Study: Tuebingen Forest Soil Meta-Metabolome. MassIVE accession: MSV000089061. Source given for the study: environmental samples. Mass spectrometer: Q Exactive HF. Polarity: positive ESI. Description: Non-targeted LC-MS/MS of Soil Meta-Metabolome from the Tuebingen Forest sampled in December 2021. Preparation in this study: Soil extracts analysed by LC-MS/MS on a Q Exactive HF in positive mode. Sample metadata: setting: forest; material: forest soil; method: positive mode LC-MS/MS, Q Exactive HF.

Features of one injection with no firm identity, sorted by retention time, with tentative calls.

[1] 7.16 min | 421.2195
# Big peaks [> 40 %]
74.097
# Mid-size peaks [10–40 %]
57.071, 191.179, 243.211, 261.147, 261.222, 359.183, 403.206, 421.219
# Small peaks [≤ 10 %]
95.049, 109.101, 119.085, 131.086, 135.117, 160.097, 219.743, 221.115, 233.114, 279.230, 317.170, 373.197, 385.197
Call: Composition C21H34NaO7+; not identified further. This ion alone may not settle the call.

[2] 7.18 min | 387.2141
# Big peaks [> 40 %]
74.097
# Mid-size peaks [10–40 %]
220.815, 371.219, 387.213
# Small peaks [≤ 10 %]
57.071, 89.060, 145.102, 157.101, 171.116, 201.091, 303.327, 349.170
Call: Likely formula C21H32O5 ([M+Na]+, ion C21H32NaO5+). Much of the strong signal is not assigned to this ion.

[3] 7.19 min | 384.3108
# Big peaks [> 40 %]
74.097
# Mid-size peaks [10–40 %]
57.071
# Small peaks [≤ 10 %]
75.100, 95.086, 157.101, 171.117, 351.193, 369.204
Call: Tentative composition C22H42NO4+.
Assigned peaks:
- 57.071: C4H9+
- 74.097: C4H12N+
- 95.086: C7H11+
- 157.101: C12H13+
- 171.117: C13H15+

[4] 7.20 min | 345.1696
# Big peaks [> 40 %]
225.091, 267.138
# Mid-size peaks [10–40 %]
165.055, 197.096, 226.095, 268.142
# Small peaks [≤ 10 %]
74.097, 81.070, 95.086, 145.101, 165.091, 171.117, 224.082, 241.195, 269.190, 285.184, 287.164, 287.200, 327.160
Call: Likely formula C20H24O5 ([M+H]+, ion C20H25O5+).
Assigned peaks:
- 81.070: C6H9+
- 95.086: C7H11+
- 145.101: C11H13+
- 165.055: C9H9O3+
- 165.091: C10H13O2+
- 171.117: C13H15+
- 197.096: C14H13O+
- 225.091: C15H13O2+
- 267.138: C18H19O2+
- 287.164: C18H23O3+
- 327.160: C20H23O4+

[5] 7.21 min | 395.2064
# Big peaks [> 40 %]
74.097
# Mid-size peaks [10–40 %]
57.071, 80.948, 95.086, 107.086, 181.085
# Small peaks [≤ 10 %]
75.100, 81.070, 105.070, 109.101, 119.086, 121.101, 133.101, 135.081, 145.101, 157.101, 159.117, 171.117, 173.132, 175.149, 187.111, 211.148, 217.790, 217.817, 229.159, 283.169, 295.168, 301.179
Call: Tentative composition C21H31O7+. Much of the strong signal is not assigned to this ion.

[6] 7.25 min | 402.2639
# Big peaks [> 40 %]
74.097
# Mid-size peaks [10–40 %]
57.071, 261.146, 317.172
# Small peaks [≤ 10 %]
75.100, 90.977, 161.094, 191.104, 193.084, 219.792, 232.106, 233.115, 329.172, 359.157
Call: Likely formula C24H35NO4 ([M+H]+, ion C24H36NO4+).
Assigned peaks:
- 57.071: C4H9+
- 74.097: C4H12N+

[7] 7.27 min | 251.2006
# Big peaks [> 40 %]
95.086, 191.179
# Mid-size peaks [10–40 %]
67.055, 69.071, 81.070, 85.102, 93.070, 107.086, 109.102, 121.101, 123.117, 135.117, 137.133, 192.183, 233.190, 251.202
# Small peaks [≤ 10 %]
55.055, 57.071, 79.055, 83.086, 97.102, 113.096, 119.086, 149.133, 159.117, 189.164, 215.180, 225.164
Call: Likely Sclareolide, CC1(C)CCCC2(C)C1CCC1(C)OC(=O)CC12 (C16H26O2, [M+H]+).
Assigned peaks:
- 55.055: C4H7+
- 57.071: C4H9+
- 67.055: C5H7+
- 69.071: C5H9+
- 79.055: C6H7+
- 81.070: C6H9+
- 83.086: C6H11+
- 85.102: C6H13+
- 93.070: C7H9+
- 95.086: C7H11+
- 97.102: C7H13+
- 107.086: C8H11+
- 109.102: C8H13+
- 113.096: C7H13O+
- 119.086: C9H11+
- 123.117: C9H15+
- 135.117: C10H15+
- 137.133: C10H17+
- 149.133: C11H17+
- 189.164: C14H21+
- 191.179: C14H23+
- 215.180: C16H23+
- 233.190: C16H25O+
- 251.202: precursor
Chance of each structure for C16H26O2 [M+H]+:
- Sclareolide, CC1(C)CCCC2(C)C1CCC1(C)OC(=O)CC12, p=0.77
- something else, p=0.23

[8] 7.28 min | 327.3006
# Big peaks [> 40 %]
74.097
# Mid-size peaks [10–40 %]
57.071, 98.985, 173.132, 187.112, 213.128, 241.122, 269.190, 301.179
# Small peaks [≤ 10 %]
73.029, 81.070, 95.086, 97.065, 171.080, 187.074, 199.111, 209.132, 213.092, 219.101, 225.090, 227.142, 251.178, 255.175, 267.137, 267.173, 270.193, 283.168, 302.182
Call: Tentative composition C19H39N2O2+. Much of the strong signal is not assigned to this ion.

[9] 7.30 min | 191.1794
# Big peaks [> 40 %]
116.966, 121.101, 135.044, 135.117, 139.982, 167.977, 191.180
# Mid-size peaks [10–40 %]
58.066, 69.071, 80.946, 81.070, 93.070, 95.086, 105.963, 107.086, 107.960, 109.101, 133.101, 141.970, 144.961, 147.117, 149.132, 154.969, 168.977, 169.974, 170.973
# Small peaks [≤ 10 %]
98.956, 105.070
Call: Tentative composition C14H23+. Much of the strong signal is not assigned to this ion.

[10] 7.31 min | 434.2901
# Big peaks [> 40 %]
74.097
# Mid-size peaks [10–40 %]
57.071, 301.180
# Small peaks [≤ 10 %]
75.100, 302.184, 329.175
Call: Tentative composition C25H40NO5+. A better scan would help confirm this.
Assigned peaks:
- 57.071: C4H9+
- 74.097: C4H12N+
- 301.180: C19H25O3+
Chance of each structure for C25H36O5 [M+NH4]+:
- manoalide, CC(=CCCC1=CCC(C2=CC(=O)OC2O)OC1O)CCC1=C(C)CCCC1(C)C, p=0.08
- CC(=CCCC(C=O)=CCC(O)C1=CC(=O)OC1O)CCC1=C(C)CCCC1(C)C, p=0.08
- something else, p=0.84

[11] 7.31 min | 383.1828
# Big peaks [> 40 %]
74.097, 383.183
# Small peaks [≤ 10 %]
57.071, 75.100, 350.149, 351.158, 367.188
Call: Tentative composition C21H28NaO5+.

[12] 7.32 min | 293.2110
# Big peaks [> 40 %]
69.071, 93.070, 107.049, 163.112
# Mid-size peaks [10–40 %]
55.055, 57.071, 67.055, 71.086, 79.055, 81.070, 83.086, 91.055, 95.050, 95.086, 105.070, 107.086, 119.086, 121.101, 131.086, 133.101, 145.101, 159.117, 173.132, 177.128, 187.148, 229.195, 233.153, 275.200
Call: Likely formula C18H28O3 ([M+H]+, ion C18H29O3+). Class: Fatty Acyls.
Assigned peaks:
- 55.055: C4H7+
- 57.071: C4H9+
- 67.055: C5H7+
- 69.071: C5H9+
- 71.086: C5H11+
- 79.055: C6H7+
- 81.070: C6H9+
- 83.086: C6H11+
- 91.055: C7H7+
- 93.070: C7H9+
- 95.050: C6H7O+
- 95.086: C7H11+
- 105.070: C8H9+
- 107.049: C7H7O+
- 107.086: C8H11+
- 119.086: C9H11+
- 131.086: C10H11+
- 145.101: C11H13+
- 159.117: C12H15+
- 163.112: C11H15O+
- 173.132: C13H17+
- 177.128: C12H17O+
- 187.148: C14H19+
- 229.195: C17H25+
- 233.153: C15H21O2+
Chance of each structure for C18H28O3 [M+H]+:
- 10-OPDA, CCC=CCC1C=CC(=O)C1CCCCCCCC(=O)O, p=0.07
- 8-[5-[(E)-hex-1-enyl]furan-2-yl]octanoic acid, CCCCC=Cc1ccc(CCCCCCCC(=O)O)o1, p=0.05
- FA 18:4+1O, CCC=CCC1C(=O)C=CC1CCCCCCCC(=O)O, p=0.04
- something else, p=0.84

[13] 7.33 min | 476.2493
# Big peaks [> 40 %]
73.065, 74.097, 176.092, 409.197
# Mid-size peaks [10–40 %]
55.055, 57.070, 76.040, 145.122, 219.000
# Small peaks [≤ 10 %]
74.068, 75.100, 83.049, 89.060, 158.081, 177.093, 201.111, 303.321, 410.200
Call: Tentative composition C22H38NO10+.
Assigned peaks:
- 55.055: C4H7+
- 57.070: C4H9+
- 73.065: C4H9O+
- 74.097: C4H12N+
- 76.040: C2H6NO2+
- 83.049: C5H7O+
- 89.060: C4H9O2+
- 145.122: C8H17O2+
- 158.081: C7H12NO3+
- 176.092: C7H14NO4+

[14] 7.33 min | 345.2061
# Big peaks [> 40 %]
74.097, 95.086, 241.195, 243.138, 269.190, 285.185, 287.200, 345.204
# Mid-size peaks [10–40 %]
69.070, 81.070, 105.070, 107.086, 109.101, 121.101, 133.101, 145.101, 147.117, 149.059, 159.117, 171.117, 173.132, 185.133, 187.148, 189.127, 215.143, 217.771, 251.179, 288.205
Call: Losses from the precursor: C2H4O2 to 285.185. Fragments with one fitting formula: 173.132 C13H17+, 171.117 C13H15+, 159.117 C12H15+, 147.117 C11H15+, 145.101 C11H13+, 109.101 C8H13+, 107.086 C8H11+, 105.070 C8H9+, 95.086 C7H11+, 81.070 C6H9+, 74.097 C4H12N+, 69.070 C5H9+. No formula scored well. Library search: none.

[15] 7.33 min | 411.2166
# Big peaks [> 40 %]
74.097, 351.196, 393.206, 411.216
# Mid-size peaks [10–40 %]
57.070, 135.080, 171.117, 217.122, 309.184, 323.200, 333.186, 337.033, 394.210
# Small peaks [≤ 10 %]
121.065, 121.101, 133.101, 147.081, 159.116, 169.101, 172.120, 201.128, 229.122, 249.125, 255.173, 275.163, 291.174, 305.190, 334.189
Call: Losses from the precursor: H2O to 393.206, C2H4O2 to 351.196. Fragments with one fitting formula: 135.080 C9H11O+, 121.065 C8H9O+, 74.097 C4H12N+, 57.070 C4H9+. No formula scored well. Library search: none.

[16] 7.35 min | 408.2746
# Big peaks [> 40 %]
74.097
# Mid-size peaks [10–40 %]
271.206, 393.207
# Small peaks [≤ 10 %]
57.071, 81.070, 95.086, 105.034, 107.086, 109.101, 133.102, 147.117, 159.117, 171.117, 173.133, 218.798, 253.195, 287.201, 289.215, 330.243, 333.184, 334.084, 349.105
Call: Tentative composition C23H38NO5+.
Assigned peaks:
- 57.071: C4H9+
- 81.070: C6H9+
- 95.086: C7H11+
- 105.034: C7H5O+
- 107.086: C8H11+
- 109.101: C8H13+
- 147.117: C11H15+
- 159.117: C12H15+
- 171.117: C13H15+
- 173.133: C13H17+
- 271.206: C19H27O+
- 287.201: C19H27O2+
- 330.243: C21H32NO2+

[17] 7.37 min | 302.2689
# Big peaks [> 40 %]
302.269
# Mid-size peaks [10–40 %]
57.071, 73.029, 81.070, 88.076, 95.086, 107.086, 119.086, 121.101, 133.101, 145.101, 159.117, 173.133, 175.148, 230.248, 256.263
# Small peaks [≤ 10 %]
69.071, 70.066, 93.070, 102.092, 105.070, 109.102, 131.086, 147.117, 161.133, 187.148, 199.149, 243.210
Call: Tentative composition C17H36NO3+.
Assigned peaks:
- 57.071: C4H9+
- 69.071: C5H9+
- 70.066: C4H8N+
- 73.029: C3H5O2+
- 81.070: C6H9+
- 88.076: C4H10NO+
- 93.070: C7H9+
- 95.086: C7H11+
- 102.092: C5H12NO+
- 105.070: C8H9+
- 107.086: C8H11+
- 109.102: C8H13+
- 119.086: C9H11+
- 131.086: C10H11+
- 145.101: C11H13+
- 147.117: C11H15+
- 159.117: C12H15+
- 161.133: C12H17+
- 230.248: C14H32NO+
- 256.263: C16H34NO+
- 302.269: precursor

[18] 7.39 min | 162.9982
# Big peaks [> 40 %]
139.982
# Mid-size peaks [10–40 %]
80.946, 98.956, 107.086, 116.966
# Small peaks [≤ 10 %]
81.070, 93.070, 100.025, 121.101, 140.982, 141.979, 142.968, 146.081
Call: Likely inorganic or metal-containing ion. A better scan would help confirm this.

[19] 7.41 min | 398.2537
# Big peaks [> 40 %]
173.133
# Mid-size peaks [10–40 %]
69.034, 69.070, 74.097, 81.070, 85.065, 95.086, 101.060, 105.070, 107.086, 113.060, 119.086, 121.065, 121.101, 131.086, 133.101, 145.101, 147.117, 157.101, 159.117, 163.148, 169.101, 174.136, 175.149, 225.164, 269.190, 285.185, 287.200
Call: Tentative composition C21H36NO6+.
Assigned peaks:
- 69.034: C4H5O+
- 69.070: C5H9+
- 81.070: C6H9+
- 85.065: C5H9O+
- 95.086: C7H11+
- 101.060: C5H9O2+
- 105.070: C8H9+
- 107.086: C8H11+
- 113.060: C6H9O2+
- 119.086: C9H11+
- 121.065: C8H9O+
- 131.086: C10H11+
- 145.101: C11H13+
- 147.117: C11H15+
- 157.101: C12H13+
- 159.117: C12H15+
- 163.148: C12H19+
- 169.101: C13H13+
- 173.133: C13H17+
- 175.149: C13H19+
- 269.190: C19H25O+
- 285.185: C19H25O2+
- 287.200: C19H27O2+
